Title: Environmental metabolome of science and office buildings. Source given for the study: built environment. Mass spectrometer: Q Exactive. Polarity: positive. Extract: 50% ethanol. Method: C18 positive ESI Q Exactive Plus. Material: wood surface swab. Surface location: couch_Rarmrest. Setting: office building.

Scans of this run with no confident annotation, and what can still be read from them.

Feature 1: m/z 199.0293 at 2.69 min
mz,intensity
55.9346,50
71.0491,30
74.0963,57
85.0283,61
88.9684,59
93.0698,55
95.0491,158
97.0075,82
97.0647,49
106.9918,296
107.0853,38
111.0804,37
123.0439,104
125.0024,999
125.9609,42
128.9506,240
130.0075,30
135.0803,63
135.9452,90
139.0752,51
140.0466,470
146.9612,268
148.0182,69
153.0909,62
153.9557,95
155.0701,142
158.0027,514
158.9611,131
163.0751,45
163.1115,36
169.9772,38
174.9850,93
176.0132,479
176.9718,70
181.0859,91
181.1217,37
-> By mass alone: 123.0439 C7H7O2+. No formula scored well. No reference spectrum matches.

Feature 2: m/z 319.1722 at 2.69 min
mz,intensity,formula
55.0182,18,C3H3O+
70.0651,12,
71.0492,14,C4H7O+
73.0283,12,C3H5O2+
81.0698,21,C6H9+
85.0647,12,C5H9O+
88.0756,144,
95.0491,25,C6H7O+
97.0646,18,C6H9O+
99.0441,36,C5H7O2+
99.0803,32,C6H11O+
109.0649,20,C7H9O+
111.0802,20,C7H11O+
114.0549,28,
121.1010,13,C9H13+ loss of C4H15NaO7
123.0801,14,C8H11O+ loss of C5H17NaO6
127.0750,14,C7H11O2+ loss of C6H17NaO5
130.0860,17,
137.0594,24,C8H9O2+ loss of C5H19NaO5
141.0906,17,C8H13O2+ loss of C5H15NaO5
142.0861,12,
148.0966,19,
151.0752,16,C9H11O2+ loss of C4H17NaO5
153.0908,15,C9H13O2+ loss of C4H15NaO5
171.1016,66,C9H15O3+ loss of C4H13NaO4
181.0491,31,
199.1325,38,C11H19O3+ loss of C2H9NaO4
205.1219,13,
223.1325,18,C13H19O3+ loss of H9NaO4
247.1326,15,
258.1692,18,
265.1431,46,
266.1466,11,
279.1195,13,
283.1535,30,
319.1720,999,C13H28NaO7+ precursor
-> The ion is C13H28NaO7+. Likely class: Organooxygen compounds. This ion alone may not settle the call. (p = 0.98)

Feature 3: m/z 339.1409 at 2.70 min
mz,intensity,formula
69.9857,25,
87.0440,11,C4H7O2+
89.0595,47,C4H9O2+
95.0489,25,C6H7O+
95.0854,23,C7H11+
99.0439,37,C5H7O2+
101.0599,31,C5H9O2+
109.0646,23,C7H9O+
109.1010,17,C8H13+
114.0914,24,
121.0396,18,
123.0425,22,
123.0804,16,C8H11O+
127.0751,10,C7H11O2+
133.0857,26,C6H13O3+
137.0596,16,C8H9O2+
139.0501,50,
145.0856,21,C7H13O3+ loss of C8H11NaO4
165.0906,17,C10H13O2+ loss of C5H11NaO5
167.0695,24,C9H11O3+ loss of C6H13NaO4
181.0493,252,C9H9O4+ loss of C6H15NaO3
182.0528,24,
207.0996,16,C10H16NaO3+ loss of C5H8O4
209.1644,44,
219.0178,25,
223.0940,21,C10H16NaO4+ loss of C5H8O3
227.1749,23,
237.0273,39,
249.1447,10,
281.0997,18,C12H18NaO6+ loss of C3H6O
281.1362,25,C13H22NaO5+ loss of C2H2O2
298.0699,25,
321.1316,106,C15H22NaO6+ loss of H2O
321.1681,28,
322.2487,117,
339.1409,999,C15H24NaO7+ precursor
-> C15H24NaO7+; most likely C15H24O7 as [M+Na]+. No structure assigned. (p = 0.83)
